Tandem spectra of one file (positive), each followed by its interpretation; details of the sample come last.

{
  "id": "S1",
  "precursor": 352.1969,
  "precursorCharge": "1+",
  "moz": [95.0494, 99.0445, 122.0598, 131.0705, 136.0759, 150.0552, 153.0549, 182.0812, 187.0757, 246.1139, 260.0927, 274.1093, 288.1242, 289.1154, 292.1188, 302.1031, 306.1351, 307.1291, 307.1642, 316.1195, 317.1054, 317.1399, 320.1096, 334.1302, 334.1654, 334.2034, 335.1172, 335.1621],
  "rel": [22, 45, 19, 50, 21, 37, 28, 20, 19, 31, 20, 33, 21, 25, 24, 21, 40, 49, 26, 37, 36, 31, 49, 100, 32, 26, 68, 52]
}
The ion is C15H30NO8+. A better scan would help confirm this. tR 199 s.

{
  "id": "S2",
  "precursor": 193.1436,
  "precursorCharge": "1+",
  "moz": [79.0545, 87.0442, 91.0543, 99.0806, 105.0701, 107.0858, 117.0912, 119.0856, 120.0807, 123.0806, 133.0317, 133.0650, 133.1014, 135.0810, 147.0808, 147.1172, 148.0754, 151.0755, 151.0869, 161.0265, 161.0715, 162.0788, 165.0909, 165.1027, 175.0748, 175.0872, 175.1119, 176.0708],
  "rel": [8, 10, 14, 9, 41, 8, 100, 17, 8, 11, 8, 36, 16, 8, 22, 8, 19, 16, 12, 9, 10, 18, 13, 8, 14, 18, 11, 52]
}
C9H21O4+; most likely C9H20O4 as [M+H]+. No structure assigned. tR 201 s.

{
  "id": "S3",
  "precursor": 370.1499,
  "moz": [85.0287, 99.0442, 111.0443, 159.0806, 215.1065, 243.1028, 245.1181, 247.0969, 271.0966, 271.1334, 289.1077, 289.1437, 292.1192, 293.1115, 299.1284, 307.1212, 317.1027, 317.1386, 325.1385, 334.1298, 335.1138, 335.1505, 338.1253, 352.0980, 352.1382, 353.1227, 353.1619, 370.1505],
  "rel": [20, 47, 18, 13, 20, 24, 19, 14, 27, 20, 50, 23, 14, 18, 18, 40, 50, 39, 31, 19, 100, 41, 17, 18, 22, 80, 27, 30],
  "annotation": ["C4H5O2+", "C5H7O2+", "C6H7O2+", "C11H11O+", "C14H15O2+ loss of C3H9NO6", "C15H15O3+ loss of C2H9NO5", "C15H17O3+ loss of C2H7NO5", "C14H15O4+ loss of C3H9NO4", "C16H15O4+ loss of CH9NO4", "", "C16H17O5+ loss of CH7NO3", "", "C15H18NO5+ loss of C2H6O3", "", "", "", "C17H17O6+ loss of 2 H2O + NH3", "", "", "C17H20NO6+ loss of 2 H2O", "C17H19O7+ loss of H2O + NH3", "", "", "", "", "C17H21O8+ loss of NH3", "", "precursor"]
}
C17H24NO8+; most likely C17H20O8 as [M+NH4]+. No structure assigned. tR 206 s.

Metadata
Source given for the study: Ocean Environmental Samples
Instrument: Q Exactive
Study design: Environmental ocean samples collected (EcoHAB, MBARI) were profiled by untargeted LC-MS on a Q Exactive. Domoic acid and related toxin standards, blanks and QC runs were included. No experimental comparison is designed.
Run details: method: Q Exactive
Dataset: 220420 EcoHABMBARI0421 EnvMetabOrbi
